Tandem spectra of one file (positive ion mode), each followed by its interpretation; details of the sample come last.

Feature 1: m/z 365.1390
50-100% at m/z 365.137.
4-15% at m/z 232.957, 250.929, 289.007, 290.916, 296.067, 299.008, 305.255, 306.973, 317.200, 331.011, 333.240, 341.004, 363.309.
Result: Best ion formula, uncertain: C20H22NaO5+. Another ion of the same compound would help confirm this. Eluted at 11 s.

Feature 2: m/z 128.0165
50-100% at m/z 128.017 [C5H6NOS+ precursor].
15-50% at m/z 110.005 [C5H4NS+ (loss of H2O)].
4-15% at m/z 82.009, 85.959, 86.951, 86.989 [C3H3OS+ (loss of C2H3N)], 100.020 [C4H6NS+ (loss of CO)], 105.000, 111.007.
0-4% at m/z 84.954, 88.947, 118.031, 119.033, 123.013.
Result: Tentatively Pyrithione, On1ccccc1=S (C5H5NOS, [M+H]+). (p = 0.65). Eluted at 12 s.
Chance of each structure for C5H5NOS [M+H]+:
Pyrithione, On1ccccc1=S, p=65%
not listed, p=35%

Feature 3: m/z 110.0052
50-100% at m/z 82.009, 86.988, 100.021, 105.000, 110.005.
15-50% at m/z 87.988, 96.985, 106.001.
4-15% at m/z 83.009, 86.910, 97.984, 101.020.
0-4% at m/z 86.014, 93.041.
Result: Best ion formula, uncertain: C5H4NS+. Another ion of the same compound would help confirm this. Much of the strong signal is not assigned to this ion. Eluted at 12 s.

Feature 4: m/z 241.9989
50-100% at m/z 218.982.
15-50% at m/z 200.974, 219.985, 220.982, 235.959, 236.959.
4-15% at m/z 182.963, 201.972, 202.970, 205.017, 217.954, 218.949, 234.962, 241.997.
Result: Likely inorganic or metal-containing ion. (p = 0.80). Eluted at 12 s.

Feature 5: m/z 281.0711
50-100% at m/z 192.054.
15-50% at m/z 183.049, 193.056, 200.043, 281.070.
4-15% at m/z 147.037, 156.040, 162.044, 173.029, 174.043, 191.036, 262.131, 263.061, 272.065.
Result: Probably not a sample metabolite as such: calcium adduct ion, CaC12H17O5+. (p = 0.55). Eluted at 14 s.

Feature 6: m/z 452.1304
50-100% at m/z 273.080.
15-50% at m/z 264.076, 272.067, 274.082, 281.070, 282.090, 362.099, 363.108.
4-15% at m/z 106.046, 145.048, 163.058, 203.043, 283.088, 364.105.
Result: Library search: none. Candidate ion formulas, none certain: C20H26N3O5S2+, score 0.15. Precursor loses C6H12O6 to 272.067. Eluted at 15 s.

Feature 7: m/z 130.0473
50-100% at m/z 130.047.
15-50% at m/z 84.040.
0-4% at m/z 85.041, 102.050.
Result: Composition C3H9NNaO3+; not identified further. A better scan would help confirm this. Eluted at 20 s.

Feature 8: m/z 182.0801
50-100% at m/z 136.074 [C8H10NO+ tyrosine immonium], 165.052 [C9H9O3+ (loss of NH3)].
15-50% at m/z 119.047 [C8H7O+ (loss of CH5NO2)], 182.081 [C9H12NO3+ precursor].
4-15% at m/z 113.961, 123.040, 141.954, 147.041, 159.968, 166.056.
0-4% at m/z 95.046, 121.064, 148.049, 160.038.
Result: C9H11NO3, seen as [M+H]+; assigned to Tyrosine, NC(Cc1ccc(O)cc1)C(=O)O. A better scan would help confirm this. (p = 0.91). Eluted at 21 s.
Chance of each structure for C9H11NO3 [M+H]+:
Tyrosine, NC(Cc1ccc(O)cc1)C(=O)O, p=91%
not listed, p=9%

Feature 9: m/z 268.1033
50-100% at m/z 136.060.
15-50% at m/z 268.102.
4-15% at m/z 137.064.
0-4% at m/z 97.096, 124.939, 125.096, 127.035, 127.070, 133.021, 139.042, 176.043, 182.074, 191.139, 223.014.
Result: [M+H]+ of C10H13N5O4, probably Adenosine, Nc1ncnc2c1ncn2C1OC(CO)C(O)C1O. (p = 0.77). Eluted at 22 s.
Chance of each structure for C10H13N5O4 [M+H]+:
Adenosine, Nc1ncnc2c1ncn2C1OC(CO)C(O)C1O, p=77%
not listed, p=23%

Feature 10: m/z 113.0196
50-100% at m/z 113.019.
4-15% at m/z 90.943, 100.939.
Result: Likely inorganic or metal-containing ion. A better scan would help confirm this. (p = 0.68). Eluted at 27 s.

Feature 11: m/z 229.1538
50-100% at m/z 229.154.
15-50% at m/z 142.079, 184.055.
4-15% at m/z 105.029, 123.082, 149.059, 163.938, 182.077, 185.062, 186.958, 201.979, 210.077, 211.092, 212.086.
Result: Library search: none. No formula scored well. Low-mass fragments fit 123.082 C8H11O+. Eluted at 29 s.

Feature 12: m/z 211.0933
50-100% at m/z 149.058, 211.094 [C9H16NaO4+ precursor].
15-50% at m/z 105.030 [C5H6NaO+], 126.051, 195.061 [C8H12NaO4+ (loss of CH4)].
4-15% at m/z 101.938, 113.034, 126.998 [C3H4NaO4+ (loss of C6H12)], 150.065, 158.022, 166.916, 171.975, 189.040, 200.974.
Result: Best ion formula, uncertain: C9H16NaO4+. A better scan would help confirm this. (p = 0.80). Eluted at 31 s.

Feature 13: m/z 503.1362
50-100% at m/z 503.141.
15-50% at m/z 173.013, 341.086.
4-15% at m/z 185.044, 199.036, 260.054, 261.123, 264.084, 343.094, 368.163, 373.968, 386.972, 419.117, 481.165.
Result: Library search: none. No formula scored well. Precursor loses C6H10O5 to 341.086. Eluted at 31 s.

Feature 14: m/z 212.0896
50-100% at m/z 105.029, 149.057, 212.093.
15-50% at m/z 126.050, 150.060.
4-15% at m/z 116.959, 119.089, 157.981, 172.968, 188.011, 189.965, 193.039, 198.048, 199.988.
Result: Best ion formula, uncertain: C10H14NO4+. A better scan would help confirm this. Much of the strong signal is not assigned to this ion. Eluted at 33 s.

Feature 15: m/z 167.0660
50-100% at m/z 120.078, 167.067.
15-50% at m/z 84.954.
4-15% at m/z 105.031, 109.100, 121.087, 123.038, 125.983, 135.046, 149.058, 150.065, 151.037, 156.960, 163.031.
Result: Best ion formula, uncertain: C4H11N2O5+. Another ion of the same compound would help confirm this. Eluted at 37 s.

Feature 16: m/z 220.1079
50-100% at m/z 176.117 [C10H14N3+ (loss of CO2)].
15-50% at m/z 95.056, 213.971, 220.105 [C11H14N3O2+ precursor].
4-15% at m/z 82.061, 127.056, 129.051, 156.056 [C9H6N3+ (loss of C2H8O2)], 177.120, 187.005, 190.983, 196.922, 215.027, 216.025.
Result: Best ion formula, uncertain: C11H14N3O2+. This spectrum alone may not be enough to confirm it. (p = 0.60). Eluted at 42 s.

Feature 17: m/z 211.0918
50-100% at m/z 149.057, 211.094 [C9H16NaO4+ precursor].
4-15% at m/z 89.057, 97.987, 105.032 [C7H5O+], 139.980, 150.061, 151.042, 153.022, 160.915, 176.974, 180.950, 192.099, 195.061 [C8H12NaO4+ (loss of CH4)].
Result: Best ion formula, uncertain: C9H16NaO4+. A better scan would help confirm this. (p = 0.77). Eluted at 54 s.

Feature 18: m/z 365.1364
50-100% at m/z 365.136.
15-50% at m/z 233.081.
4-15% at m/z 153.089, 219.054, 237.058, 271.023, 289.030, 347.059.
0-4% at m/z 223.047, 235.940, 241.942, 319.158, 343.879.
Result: Best ion formula, uncertain: C20H22NaO5+. Another ion of the same compound would help confirm this. Eluted at 61 s.

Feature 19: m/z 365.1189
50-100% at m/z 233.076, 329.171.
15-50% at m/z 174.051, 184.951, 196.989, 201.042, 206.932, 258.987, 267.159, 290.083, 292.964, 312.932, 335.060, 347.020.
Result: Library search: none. No formula scored well. Precursor loses C2H5NO2 to 290.083, C5H8O4 to 233.076. Eluted at 65 s.

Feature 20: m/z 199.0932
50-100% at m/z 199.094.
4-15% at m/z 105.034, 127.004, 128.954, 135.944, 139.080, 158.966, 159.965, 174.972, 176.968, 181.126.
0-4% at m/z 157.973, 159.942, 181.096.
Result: Best ion formula, uncertain: C8H16NaO4+. Another ion of the same compound would help confirm this. Eluted at 66 s.

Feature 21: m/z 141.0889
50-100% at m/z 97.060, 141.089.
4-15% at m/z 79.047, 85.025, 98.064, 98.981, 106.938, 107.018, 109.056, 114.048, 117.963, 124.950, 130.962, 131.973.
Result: Best ion formula, uncertain: C6H14NaO2+. A better scan would help confirm this. Much of the strong signal is not assigned to this ion. Eluted at 68 s.

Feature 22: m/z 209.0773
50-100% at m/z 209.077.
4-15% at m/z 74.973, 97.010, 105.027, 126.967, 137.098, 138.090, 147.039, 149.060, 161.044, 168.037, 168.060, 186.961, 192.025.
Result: Best ion formula, uncertain: C9H14NaO4+. A better scan would help confirm this. Eluted at 71 s.

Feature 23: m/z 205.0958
50-100% at m/z 188.070 [C11H10NO2+ (loss of NH3)].
4-15% at m/z 104.960, 146.041, 146.061 [C9H8NO+ (loss of C2H5NO)], 159.089, 189.071, 205.097 [C11H13N2O2+ precursor].
0-4% at m/z 74.947, 105.030, 118.060, 128.944, 145.918, 170.041, 188.029.
Result: Ion C11H13N2O2+, likely [M+H]+ of C11H12N2O2; structure open. A better scan would help confirm this. (p = 0.91). Eluted at 80 s.
Chance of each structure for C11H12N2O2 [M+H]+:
Tryptophan, NC(Cc1c[nH]c2ccccc12)C(=O)O, p=37%
2-(1H-indol-3-ylmethylamino)acetic acid, O=C(O)CNCc1c[nH]c2ccccc12, p=18%
not listed, p=45%

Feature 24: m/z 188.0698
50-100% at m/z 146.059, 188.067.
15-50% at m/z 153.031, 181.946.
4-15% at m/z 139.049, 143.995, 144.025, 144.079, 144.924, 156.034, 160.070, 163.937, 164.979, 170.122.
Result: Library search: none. No formula scored well. Precursor loses C2H2O to 146.059, CO2 to 144.079. Eluted at 81 s.

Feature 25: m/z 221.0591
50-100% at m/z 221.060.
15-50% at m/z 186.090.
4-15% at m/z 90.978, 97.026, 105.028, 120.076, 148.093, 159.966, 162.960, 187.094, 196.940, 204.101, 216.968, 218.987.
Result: Composition C10H10ClN4+; not identified further. A better scan would help confirm this. Eluted at 84 s.

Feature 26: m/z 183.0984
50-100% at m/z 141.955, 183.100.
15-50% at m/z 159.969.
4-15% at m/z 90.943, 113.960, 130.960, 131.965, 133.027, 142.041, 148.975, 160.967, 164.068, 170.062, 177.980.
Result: Likely inorganic or metal-containing ion. A better scan would help confirm this. (p = 0.78). Eluted at 87 s.

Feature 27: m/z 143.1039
50-100% at m/z 143.105 [C6H16NaO2+ precursor].
15-50% at m/z 107.083, 125.093 [C6H14NaO+ (loss of H2O)].
4-15% at m/z 83.081, 85.060, 97.097.
0-4% at m/z 81.066, 83.044, 90.944, 95.080, 98.102, 120.037, 125.029, 133.062.
Result: Best ion formula, uncertain: C6H16NaO2+. Another ion of the same compound would help confirm this. (p = 0.85). Eluted at 89 s.

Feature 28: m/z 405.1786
50-100% at m/z 245.069 [C16H9N2O+], 263.080 [C16H11N2O2+].
15-50% at m/z 199.064, 217.074 [C15H9N2+], 247.068 [C12H11N2O4+], 359.177 [C23H23N2O2+ (loss of CH2O2)].
4-15% at m/z 149.056 [C4H9N2O4+], 183.100 [C10H15O3+], 246.074, 264.082, 341.169, 345.005, 360.177, 405.176 [C24H25N2O4+ precursor].
Result: Best ion formula, uncertain: C24H25N2O4+. A better scan would help confirm this. (p = 0.63). Eluted at 93 s.

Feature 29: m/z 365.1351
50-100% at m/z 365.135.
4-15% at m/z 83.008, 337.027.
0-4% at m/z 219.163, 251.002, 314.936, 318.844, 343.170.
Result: Composition C20H22NaO5+; not identified further. Another ion of the same compound would help confirm this. Eluted at 101 s.

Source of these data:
Sample origin: Homo sapiens
Acquired on: maXis
Clinical group: healthy
Material: skin
Study: DrugMetabolism
Repository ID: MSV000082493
